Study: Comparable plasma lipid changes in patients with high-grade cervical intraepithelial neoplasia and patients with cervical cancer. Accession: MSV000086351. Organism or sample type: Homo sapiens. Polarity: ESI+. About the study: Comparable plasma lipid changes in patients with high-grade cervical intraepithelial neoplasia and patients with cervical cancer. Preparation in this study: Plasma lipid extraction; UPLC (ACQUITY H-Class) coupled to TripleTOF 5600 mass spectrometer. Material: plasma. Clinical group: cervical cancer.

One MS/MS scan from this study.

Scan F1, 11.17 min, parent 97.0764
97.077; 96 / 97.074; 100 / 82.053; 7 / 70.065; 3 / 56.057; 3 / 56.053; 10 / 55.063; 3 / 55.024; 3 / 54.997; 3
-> Best ion formula, uncertain: C5H9N2+.
